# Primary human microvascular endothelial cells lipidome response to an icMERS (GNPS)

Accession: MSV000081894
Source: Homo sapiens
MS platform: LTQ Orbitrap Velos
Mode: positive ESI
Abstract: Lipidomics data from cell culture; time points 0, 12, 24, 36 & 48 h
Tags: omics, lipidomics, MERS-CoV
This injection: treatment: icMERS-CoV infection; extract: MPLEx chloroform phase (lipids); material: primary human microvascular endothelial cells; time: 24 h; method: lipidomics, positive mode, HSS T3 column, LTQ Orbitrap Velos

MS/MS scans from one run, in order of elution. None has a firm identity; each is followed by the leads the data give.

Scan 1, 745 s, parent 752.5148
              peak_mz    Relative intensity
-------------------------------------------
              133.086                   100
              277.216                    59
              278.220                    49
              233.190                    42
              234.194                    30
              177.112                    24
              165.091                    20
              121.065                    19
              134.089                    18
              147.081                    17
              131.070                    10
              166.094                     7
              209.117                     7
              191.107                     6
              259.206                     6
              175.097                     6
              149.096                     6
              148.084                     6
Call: [M+NH4]+ of C38H70O13; a weak lead is CCCCCCCCc1ccc(OCCOCCOCCOCCOCCOCCOCCOCCOCCOCCOCCOCCO)cc1 or something close to it.
Possible structures for C38H70O13 [M+NH4]+ (probability): CCCCCCCCc1ccc(OCCOCCOCCOCCOCCOCCOCCOCCOCCOCCOCCOCCO)cc1 (12%); CC(C)(C)CC(C)(C)c1ccc(OCCOCCOCCOCCOCCOCCOCCOCCOCCOCCOCCOCCO)cc1 (12%); something else (76%)

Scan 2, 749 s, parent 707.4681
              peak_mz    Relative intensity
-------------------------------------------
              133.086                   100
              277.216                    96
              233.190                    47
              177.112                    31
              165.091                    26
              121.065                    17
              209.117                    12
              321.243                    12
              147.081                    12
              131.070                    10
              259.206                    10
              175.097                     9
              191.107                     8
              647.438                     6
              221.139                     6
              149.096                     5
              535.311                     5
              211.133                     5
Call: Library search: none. Formula candidates: C35H67N2O12+, score 0.25. By mass alone: 149.096 C10H13O+, 133.086 C6H13O3+, 131.070 C6H11O3+, 121.065 C8H9O+. Commonly read as 133.086 (polyethylene glycol unit), though other structures fit.

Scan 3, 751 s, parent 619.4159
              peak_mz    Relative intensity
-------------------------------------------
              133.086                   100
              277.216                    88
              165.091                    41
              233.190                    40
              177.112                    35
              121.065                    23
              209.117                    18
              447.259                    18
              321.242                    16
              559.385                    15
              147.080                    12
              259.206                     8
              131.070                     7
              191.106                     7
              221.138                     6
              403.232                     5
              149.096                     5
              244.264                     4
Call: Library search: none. Formula candidates: C31H59N2O10+, score 0.42. By mass alone: 133.086 C6H13O3+, 131.070 C6H11O3+, 121.065 C8H9O+. Commonly read as 133.086 (polyethylene glycol unit), though other structures fit.

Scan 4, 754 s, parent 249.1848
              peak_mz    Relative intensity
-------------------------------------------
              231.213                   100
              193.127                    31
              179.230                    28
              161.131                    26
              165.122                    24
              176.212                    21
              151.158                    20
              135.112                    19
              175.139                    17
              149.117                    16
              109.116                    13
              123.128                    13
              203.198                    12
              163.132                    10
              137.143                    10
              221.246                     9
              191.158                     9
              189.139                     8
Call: Ion formula probably C16H25O2+. A better scan would help confirm this. Much of the strong signal is not assigned to this ion.

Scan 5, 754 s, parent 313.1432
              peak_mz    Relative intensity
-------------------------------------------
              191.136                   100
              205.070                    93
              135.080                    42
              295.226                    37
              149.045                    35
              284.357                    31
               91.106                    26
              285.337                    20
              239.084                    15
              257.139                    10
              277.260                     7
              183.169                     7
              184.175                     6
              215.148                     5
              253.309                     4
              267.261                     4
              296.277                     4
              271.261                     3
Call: The ion is C19H21O4+. A better scan would help confirm this. Much of the strong signal is not assigned to this ion.

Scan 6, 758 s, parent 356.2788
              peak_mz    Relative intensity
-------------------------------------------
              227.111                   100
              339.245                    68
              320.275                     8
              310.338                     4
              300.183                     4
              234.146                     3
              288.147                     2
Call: The ion is C20H38NO4+. A better scan would help confirm this. Much of the strong signal is not assigned to this ion.

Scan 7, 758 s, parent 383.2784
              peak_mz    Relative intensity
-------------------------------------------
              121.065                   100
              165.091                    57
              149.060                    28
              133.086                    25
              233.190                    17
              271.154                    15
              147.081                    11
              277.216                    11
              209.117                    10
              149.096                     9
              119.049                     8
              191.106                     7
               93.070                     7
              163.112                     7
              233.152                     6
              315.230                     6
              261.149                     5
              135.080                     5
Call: Likely Triton X-45(n=4), CC(C)(C)CC(C)(C)c1ccc(OCCOCCOCCOCCO)cc1 (C22H38O5, [M+H]+). Class: Benzene and substituted derivatives.
Possible structures for C22H38O5 [M+H]+ (probability): Triton X-45(n=4), CC(C)(C)CC(C)(C)c1ccc(OCCOCCOCCOCCO)cc1 (74%); something else (26%)

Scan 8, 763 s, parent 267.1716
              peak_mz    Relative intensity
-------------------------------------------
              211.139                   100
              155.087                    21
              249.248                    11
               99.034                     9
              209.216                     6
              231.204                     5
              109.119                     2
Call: The ion is C12H28O4P+. A better scan would help confirm this. Much of the strong signal is not assigned to this ion.

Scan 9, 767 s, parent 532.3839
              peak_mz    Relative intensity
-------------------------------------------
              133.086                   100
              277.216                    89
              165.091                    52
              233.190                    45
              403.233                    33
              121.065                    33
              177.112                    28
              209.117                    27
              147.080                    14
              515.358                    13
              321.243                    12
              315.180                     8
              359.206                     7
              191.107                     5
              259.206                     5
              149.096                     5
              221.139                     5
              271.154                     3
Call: Likely CC(C)(C)CC(C)(C)c1ccc(OCCOCCOCCOCCOCCOCCOCCO)cc1 (C28H50O8, [M+NH4]+). Class: Benzene and substituted derivatives.
Possible structures for C28H50O8 [M+NH4]+ (probability): CC(C)(C)CC(C)(C)c1ccc(OCCOCCOCCOCCOCCOCCOCCO)cc1 (74%); something else (26%)

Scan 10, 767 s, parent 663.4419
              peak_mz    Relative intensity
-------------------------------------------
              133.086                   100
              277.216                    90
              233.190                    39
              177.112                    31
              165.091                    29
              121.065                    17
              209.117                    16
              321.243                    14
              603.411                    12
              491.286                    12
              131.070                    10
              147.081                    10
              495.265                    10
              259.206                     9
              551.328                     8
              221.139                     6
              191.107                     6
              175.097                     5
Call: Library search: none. Formula candidates: C33H63N2O11+, score 0.15. By mass alone: 133.086 C6H13O3+, 131.070 C6H11O3+, 121.065 C8H9O+. Commonly read as 133.086 (polyethylene glycol unit), though other structures fit.

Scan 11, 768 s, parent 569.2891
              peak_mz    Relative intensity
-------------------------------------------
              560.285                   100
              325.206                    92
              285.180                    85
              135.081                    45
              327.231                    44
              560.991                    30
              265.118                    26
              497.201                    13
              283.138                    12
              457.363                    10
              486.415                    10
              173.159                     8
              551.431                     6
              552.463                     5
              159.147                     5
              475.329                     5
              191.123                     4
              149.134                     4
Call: Ion formula probably C36H41O6+. A better scan would help confirm this. Much of the strong signal is not assigned to this ion.

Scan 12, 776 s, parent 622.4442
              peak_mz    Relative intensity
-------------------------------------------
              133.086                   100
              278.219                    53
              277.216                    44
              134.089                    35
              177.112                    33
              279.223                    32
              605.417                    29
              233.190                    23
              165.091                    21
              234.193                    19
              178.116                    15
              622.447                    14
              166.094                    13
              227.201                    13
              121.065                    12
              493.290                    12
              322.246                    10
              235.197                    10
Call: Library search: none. Formula candidates: C34H60N3O7+, score 0.15. Neutral losses: NH3 to 605.417. By mass alone: 133.086 C6H13O3+, 121.065 C8H9O+. Commonly read as 133.086 (polyethylene glycol unit), though other structures fit.

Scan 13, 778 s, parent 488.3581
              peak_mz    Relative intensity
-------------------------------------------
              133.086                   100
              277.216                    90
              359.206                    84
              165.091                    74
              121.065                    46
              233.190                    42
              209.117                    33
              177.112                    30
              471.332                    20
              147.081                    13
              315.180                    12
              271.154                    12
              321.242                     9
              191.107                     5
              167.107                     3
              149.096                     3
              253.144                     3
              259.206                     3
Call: Likely CC(C)(C)CC(C)(C)c1ccc(OCCOCCOCCOCCOCCOCCO)cc1 (C26H46O7, [M+NH4]+). Class: Benzene and substituted derivatives.
Possible structures for C26H46O7 [M+NH4]+ (probability): CC(C)(C)CC(C)(C)c1ccc(OCCOCCOCCOCCOCCOCCO)cc1 (73%); something else (27%)

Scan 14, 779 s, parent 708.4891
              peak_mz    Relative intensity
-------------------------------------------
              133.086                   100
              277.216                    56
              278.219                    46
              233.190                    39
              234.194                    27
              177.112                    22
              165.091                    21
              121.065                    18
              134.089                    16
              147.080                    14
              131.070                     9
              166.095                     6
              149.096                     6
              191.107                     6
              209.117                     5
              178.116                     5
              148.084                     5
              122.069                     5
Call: [M+NH4]+ of C36H66O12; a weak lead is CCCCCCCCc1ccc(OCCOCCOCCOCCOCCOCCOCCOCCOCCOCCOCCO)cc1 or something close to it.
Possible structures for C36H66O12 [M+NH4]+ (probability): CCCCCCCCc1ccc(OCCOCCOCCOCCOCCOCCOCCOCCOCCOCCOCCO)cc1 (21%); Octoxynol-11, CC(C)(C)CC(C)(C)c1ccc(OCCOCCOCCOCCOCCOCCOCCOCCOCCOCCOCCO)cc1 (19%); something else (60%)

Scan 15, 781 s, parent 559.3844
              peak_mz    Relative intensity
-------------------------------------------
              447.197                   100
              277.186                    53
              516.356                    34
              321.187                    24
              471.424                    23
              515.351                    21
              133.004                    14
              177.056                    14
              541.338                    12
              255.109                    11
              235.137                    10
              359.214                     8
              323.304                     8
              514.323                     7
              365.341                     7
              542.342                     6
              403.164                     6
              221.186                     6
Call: The ion is C30H55O9+. A better scan would help confirm this. Much of the strong signal is not assigned to this ion.
